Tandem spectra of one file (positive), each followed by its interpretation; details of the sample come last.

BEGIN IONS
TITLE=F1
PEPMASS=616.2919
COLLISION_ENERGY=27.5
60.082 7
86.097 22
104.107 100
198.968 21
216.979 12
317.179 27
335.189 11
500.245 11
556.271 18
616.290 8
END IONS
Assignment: Neutral losses: C2H4O2 to 556.271. Small ions: 104.107 C5H14NO+, 86.097 C5H12N+.

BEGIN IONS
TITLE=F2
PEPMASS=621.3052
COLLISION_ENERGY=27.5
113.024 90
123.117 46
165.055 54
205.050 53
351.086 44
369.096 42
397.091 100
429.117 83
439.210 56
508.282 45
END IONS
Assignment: Tentative formulas, best first: C36H45O9+, score 0.90. The first would be C36H44O9 as [M+H]+. Assuming C36H45O9+: fragment formulas: 439.210 C26H31O6+, 429.117 C22H21O9+, 397.091 C21H17O8+, 369.096 C20H17O7+, 351.086 C20H15O6+, 205.050 C11H9O4+, 165.055 C9H9O3+, 123.117 C9H15+, 113.024 C5H5O3+.

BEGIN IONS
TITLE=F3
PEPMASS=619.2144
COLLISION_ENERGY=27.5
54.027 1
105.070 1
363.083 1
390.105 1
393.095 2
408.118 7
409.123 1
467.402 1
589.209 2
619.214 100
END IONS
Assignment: Tentative composition C32H36NaO11+.
Fragment ions: 619.214 C32H36NaO11+ precursor; 408.118 C21H21NaO7+•; 393.095 C20H18NaO7+; 363.083 C19H16NaO6+; 105.070 C8H9+

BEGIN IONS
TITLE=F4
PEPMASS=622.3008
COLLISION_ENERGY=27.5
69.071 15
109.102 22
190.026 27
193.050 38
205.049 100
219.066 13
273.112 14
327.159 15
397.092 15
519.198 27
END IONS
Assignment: Small ions: 109.102 C8H13+, 69.071 C5H9+.

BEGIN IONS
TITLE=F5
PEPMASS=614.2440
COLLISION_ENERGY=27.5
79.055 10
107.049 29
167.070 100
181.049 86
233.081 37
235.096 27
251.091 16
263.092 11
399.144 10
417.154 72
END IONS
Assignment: Tentatively COc1cc(C(=O)C2COC(c3cc(OC)c(OC4OC(CO)C(O)C(O)C4O)c(OC)c3)C2CO)cc(OC)c1O or a related isomer (C28H36O14, [M+NH4]+). Class: Lignan glycosides.
Fragment ions: 417.154 C22H25O8+; 263.092 C14H15O5+; 251.091 C13H15O5+; 235.096 C13H15O4+; 233.081 C13H13O4+; 181.049 C9H9O4+; 167.070 C9H11O3+; 107.049 C7H7O+; 79.055 C6H7+

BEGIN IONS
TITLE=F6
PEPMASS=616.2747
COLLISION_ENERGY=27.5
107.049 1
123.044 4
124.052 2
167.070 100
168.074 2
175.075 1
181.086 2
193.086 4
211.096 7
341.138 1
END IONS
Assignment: Tentative formulas, best first: C32H42NO11+, score 0.58. Assuming C32H42NO11+: fragment formulas: 211.096 C11H15O4+, 167.070 C9H11O3+.

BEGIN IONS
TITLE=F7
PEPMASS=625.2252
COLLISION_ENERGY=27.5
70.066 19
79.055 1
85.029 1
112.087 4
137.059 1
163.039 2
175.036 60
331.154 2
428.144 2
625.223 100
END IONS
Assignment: Small ions: 112.087 C5H10N3+, 70.066 C4H8N+.

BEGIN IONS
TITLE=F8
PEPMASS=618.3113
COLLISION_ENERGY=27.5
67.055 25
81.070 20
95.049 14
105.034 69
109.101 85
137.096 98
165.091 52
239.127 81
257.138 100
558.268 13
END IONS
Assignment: Tentative formulas, best first: C29H48NO13+, score 0.73. The first would be C29H44O13 as [M+NH4]+. Assuming C29H48NO13+: peaks explained: 257.138 C13H21O5+, 239.127 C13H19O4+, 165.091 C10H13O2+, 137.096 C9H13O+, 109.101 C8H13+, 105.034 C7H5O+, 95.049 C6H7O+, 81.070 C6H9+, 67.055 C5H7+.

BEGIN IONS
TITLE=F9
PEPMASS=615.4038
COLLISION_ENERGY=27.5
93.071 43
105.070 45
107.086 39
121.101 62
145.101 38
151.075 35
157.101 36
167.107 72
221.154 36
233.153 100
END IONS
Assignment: Tentative composition C40H55O5+.
Fragment ions: 233.153 C15H21O2+; 221.154 C14H21O2+; 167.107 C10H15O2+; 157.101 C12H13+; 151.075 C9H11O2+; 145.101 C11H13+; 121.101 C9H13+; 107.086 C8H11+; 105.070 C8H9+; 93.071 C7H9+

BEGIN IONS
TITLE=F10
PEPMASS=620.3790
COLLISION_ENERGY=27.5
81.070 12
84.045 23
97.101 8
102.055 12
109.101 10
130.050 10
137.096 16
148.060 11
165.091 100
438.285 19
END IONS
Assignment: Tentative composition C34H54NO9+.
Fragment ions: 438.285 C24H40NO6+; 165.091 C10H13O2+; 148.060 C5H10NO4+; 137.096 C9H13O+; 130.050 C5H8NO3+; 109.101 C8H13+; 102.055 C4H8NO2+; 97.101 C7H13+; 84.045 C4H6NO+; 81.070 C6H9+

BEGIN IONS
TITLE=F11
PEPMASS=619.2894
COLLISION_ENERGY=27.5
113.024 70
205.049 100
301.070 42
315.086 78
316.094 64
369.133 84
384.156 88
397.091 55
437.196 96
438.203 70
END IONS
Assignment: Tentative formulas, best first: C36H43O9+, score 0.56. The first would be C36H42O9 as [M+H]+. Assuming C36H43O9+: fragment formulas: 437.196 C26H29O6+, 397.091 C21H17O8+, 369.133 C21H21O6+, 315.086 C17H15O6+, 301.070 C16H13O6+, 205.049 C11H9O4+, 113.024 C5H5O3+.

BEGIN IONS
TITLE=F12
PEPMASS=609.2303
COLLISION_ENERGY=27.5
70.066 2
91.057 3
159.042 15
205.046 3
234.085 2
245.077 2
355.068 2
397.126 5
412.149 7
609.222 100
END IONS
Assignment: Small ions: 70.066 C4H8N+.

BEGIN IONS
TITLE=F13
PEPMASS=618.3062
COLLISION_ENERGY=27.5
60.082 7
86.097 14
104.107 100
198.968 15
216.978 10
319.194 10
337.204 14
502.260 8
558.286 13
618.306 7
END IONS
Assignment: Neutral losses: C2H4O2 to 558.286. Small ions: 104.107 C5H14NO+, 86.097 C5H12N+, 60.082 C3H10N+.

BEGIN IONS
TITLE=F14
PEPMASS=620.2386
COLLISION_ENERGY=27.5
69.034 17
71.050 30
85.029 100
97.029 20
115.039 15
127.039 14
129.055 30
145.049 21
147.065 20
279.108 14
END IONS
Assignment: Tentative composition C23H42NO18+.
Fragment ions: 279.108 C11H19O8+; 147.065 C6H11O4+; 145.049 C6H9O4+; 129.055 C6H9O3+; 127.039 C6H7O3+; 115.039 C5H7O3+; 97.029 C5H5O2+; 85.029 C4H5O2+; 71.050 C4H7O+; 69.034 C4H5O+

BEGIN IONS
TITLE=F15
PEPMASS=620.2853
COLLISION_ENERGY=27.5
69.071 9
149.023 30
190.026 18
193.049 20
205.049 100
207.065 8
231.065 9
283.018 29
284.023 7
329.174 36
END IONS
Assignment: Small ions: 69.071 C5H9+.

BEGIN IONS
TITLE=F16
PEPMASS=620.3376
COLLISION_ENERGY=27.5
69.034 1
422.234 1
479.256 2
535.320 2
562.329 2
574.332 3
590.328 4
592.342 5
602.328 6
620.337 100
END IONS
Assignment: Neutral losses: H2O to 602.328, CO to 592.342, CH2O to 590.328, CH2O2 to 574.332. Small ions: 69.034 C4H5O+. Tentative formulas, best first: C32H50N3O7S+, score 0.10.

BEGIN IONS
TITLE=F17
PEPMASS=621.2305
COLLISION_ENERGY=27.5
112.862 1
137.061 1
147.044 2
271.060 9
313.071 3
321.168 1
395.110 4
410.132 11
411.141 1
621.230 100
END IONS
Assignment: Tentative composition C32H38NaO11+.
Possible structures for C32H38O11 [M+Na]+ (probability): 34% COc1cc(C(OC)C(CO)Oc2c(OC)cc(C3OCC4C(c5ccc(O)c(OC)c5)OCC34)cc2OC)ccc1O; 66% something else
Fragment ions: 621.230 C32H38NaO11+ precursor; 411.141 C21H24NaO7+; 395.110 C20H20NaO7+; 321.168 C16H26NaO5+; 313.071 C17H13O6+; 271.060 C15H11O5+; 147.044 C9H7O2+; 137.061 C8H9O2+

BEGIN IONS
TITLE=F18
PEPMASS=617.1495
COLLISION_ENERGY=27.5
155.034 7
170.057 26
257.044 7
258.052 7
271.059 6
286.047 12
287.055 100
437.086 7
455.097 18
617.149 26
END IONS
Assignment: Ion C29H29O15+, likely [M+H]+ of C29H28O15; structure open.
Fragment ions: 617.149 C29H29O15+ precursor; 455.097 C23H19O10+; 437.086 C23H17O9+; 287.055 C15H11O6+; 286.047 C15H10O6+•; 271.059 C15H11O5+; 257.044 C14H9O5+; 170.057 C8H10O4+•; 155.034 C7H7O4+

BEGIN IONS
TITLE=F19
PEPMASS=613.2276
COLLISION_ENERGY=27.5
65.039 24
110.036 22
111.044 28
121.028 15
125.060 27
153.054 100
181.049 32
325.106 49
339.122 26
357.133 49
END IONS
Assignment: Ion C32H37O12+, likely [M+H]+ of C32H36O12; structure open.
Possible structures for C32H36O12 [M+H]+ (probability): 15% COc1cc(C(=O)C(CO)Oc2c(OC)cc(C3Oc4c(OC)cc(C=CCO)cc4C3CO)cc2OC)cc(OC)c1O (in silico); 85% something else
Fragment ions: 357.133 C20H21O6+; 339.122 C20H19O5+; 325.106 C19H17O5+; 181.049 C9H9O4+; 153.054 C8H9O3+; 125.060 C7H9O2+; 121.028 C7H5O2+; 111.044 C6H7O2+; 110.036 C6H6O2+•; 65.039 C5H5+

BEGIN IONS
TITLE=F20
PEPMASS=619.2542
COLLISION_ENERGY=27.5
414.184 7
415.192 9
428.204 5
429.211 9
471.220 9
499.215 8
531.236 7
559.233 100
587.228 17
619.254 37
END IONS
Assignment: Neutral losses: CH4O to 587.228, C2H4O2 to 559.233.

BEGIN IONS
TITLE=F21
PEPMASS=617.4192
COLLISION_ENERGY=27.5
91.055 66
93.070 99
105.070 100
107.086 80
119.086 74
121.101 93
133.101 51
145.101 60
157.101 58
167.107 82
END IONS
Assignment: Tentative composition C40H57O5+.
Fragment ions: 167.107 C10H15O2+; 157.101 C12H13+; 145.101 C11H13+; 133.101 C10H13+; 121.101 C9H13+; 119.086 C9H11+; 107.086 C8H11+; 105.070 C8H9+; 93.070 C7H9+; 91.055 C7H7+

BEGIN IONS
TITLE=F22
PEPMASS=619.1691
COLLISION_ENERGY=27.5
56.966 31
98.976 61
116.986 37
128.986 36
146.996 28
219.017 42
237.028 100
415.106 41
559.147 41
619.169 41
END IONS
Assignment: Neutral losses: C2H4O2 to 559.147.

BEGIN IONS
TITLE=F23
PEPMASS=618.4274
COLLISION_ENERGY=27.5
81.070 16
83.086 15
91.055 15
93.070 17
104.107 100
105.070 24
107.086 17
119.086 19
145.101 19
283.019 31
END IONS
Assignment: Small ions: 145.101 C11H13+, 119.086 C9H11+, 107.086 C8H11+, 105.070 C8H9+, 104.107 C5H14NO+, 93.070 C7H9+, 91.055 C7H7+, 83.086 C6H11+, 81.070 C6H9+. Tentative formulas, best first: C36H61NO5P+, score 0.21.

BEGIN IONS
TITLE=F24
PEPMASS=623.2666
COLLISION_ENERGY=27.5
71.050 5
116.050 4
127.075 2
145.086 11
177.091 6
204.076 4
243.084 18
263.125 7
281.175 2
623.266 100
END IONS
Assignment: Tentative composition C29H44NaO13+.
Fragment ions: 623.266 C29H44NaO13+ precursor; 281.175 C16H25O4+; 263.125 C13H20NaO4+; 243.084 C9H16NaO6+; 204.076 C10H13NaO3+•; 177.091 C11H13O2+; 145.086 C7H13O3+; 127.075 C7H11O2+; 71.050 C4H7O+

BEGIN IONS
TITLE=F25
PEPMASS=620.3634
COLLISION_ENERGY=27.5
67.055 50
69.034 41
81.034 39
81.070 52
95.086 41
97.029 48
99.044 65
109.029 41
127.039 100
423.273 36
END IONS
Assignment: Tentatively CCC=CCC=CCC=CCCCCCCCC(=O)OCC1OC(CO)(OC2OC(CO)C(O)C(O)C2O)C(O)C1O or a related isomer (C30H50O12, [M+NH4]+).
Possible structures for C30H50O12 [M+NH4]+ (probability): 8% CCC=CCC=CCC=CCCCCCCCC(=O)OCC1OC(CO)(OC2OC(CO)C(O)C(O)C2O)C(O)C1O; 7% CCC=CCC=CCC=CCCCCCCCC(=O)OCC1OC(OC2(CO)OC(CO)C(O)C2O)C(O)C(O)C1O; 7% CCC=CCC=CCC=CCCCCCCCC(=O)OCC1(OC2OC(CO)C(O)C(O)C2O)OC(CO)C(O)C1O; 78% something else
Fragment ions: 423.273 C24H39O6+; 127.039 C6H7O3+; 109.029 C6H5O2+; 99.044 C5H7O2+; 97.029 C5H5O2+; 95.086 C7H11+; 81.070 C6H9+; 81.034 C5H5O+; 69.034 C4H5O+; 67.055 C5H7+

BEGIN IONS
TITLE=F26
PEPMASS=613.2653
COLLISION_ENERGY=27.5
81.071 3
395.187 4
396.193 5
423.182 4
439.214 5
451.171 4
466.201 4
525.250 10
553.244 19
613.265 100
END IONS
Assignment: Neutral losses: C2H4O2 to 553.244. Small ions: 81.071 C6H9+.

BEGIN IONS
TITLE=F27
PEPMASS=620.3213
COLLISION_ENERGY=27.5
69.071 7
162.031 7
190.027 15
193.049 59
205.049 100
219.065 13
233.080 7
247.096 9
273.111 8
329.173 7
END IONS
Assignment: Small ions: 69.071 C5H9+. Tentative formulas, best first: C29H51NO11P+, score 0.15.

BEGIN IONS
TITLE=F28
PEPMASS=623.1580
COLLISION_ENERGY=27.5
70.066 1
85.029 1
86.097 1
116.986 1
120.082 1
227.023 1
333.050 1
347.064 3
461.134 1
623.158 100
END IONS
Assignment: Small ions: 120.082 C8H10N+, 85.029 C4H5O2+, 70.066 C4H8N+.

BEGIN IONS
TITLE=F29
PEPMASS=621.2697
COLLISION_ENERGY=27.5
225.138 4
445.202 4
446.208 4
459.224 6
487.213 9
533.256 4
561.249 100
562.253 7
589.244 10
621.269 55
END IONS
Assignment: Neutral losses: CH4O to 589.244, C2H4O2 to 561.249.

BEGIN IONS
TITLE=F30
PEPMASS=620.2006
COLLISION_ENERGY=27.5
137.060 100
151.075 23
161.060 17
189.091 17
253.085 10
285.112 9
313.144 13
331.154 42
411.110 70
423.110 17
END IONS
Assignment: Not annotated.

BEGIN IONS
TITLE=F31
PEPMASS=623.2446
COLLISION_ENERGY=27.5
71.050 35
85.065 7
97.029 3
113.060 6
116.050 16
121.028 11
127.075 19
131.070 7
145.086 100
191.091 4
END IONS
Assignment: Small ions: 127.075 C7H11O2+, 116.050 C8H6N+, 113.060 C6H9O2+, 85.065 C5H9O+, 71.050 C4H7O+. Tentative formulas, best first: C29H39N2O13+, score 0.41.

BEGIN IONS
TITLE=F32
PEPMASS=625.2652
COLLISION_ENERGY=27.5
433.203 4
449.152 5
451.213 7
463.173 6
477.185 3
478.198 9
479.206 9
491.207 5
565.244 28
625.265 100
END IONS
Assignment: Ion C35H37N4O7+, likely [M+H]+ of C35H36N4O7; structure open.
Possible structures for C35H36N4O7 [M+H]+ (probability): 11% CC1=C(CCC(=O)O)C2=CC3=NC(=Cc4[nH]c(c(=C(C)O)c4C)=CC4=NC(=CC1=N2)C(CCC(=O)O)=C4C)C(C)=C3CCC(=O)O; 89% something else
Fragment ions: 625.265 C35H37N4O7+ precursor; 565.244 C33H33N4O5+; 478.198 C26H28N3O6+; 477.185 C33H23N3O+•; 463.173 C25H25N3O6+•

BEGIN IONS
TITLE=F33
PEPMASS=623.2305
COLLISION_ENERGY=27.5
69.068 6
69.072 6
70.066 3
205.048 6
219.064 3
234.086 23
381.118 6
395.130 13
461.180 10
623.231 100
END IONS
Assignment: Neutral losses: C6H10O5 to 461.180. Small ions: 70.066 C4H8N+.

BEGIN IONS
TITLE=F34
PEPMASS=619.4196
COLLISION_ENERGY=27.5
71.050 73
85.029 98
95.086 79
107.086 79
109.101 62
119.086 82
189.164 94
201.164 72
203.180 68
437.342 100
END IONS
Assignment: Tentatively CC1OC(OC2CCC3(C)C(CCC4(C)C3CC=C3C5CC(C)(C)CCC5(C(=O)O)CCC34C)C2(C)CO)C(O)C(O)C1O or a related isomer (C36H58O8, [M+H]+).
Possible structures for C36H58O8 [M+H]+ (probability): 8% CC1OC(OC2CCC3(C)C(CCC4(C)C3CC=C3C5CC(C)(C)CCC5(C(=O)O)CCC34C)C2(C)CO)C(O)C(O)C1O; 6% CC1OC(OC(=O)C23CCC(C)(C)CC2C2=CCC4C5(C)CCC(O)C(C)(CO)C5CCC4(C)C2(C)CC3)C(O)C(O)C1O (in silico); 5% CC(O)C(O)C(O)C(O)C1OCC2(C)C(CCC3(C)C2CCC2(C)C3CC=C3C4CC(C)(C)CCC4(C(=O)O)CCC32C)O1; 81% something else
Fragment ions: 437.342 C30H45O2+; 203.180 C15H23+; 201.164 C15H21+; 189.164 C14H21+; 119.086 C9H11+; 109.101 C8H13+; 107.086 C8H11+; 95.086 C7H11+; 85.029 C4H5O2+; 71.050 C4H7O+

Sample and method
Organism listed for the study: Clematis chinensis
Mass spectrometer: Q Exactive
Project: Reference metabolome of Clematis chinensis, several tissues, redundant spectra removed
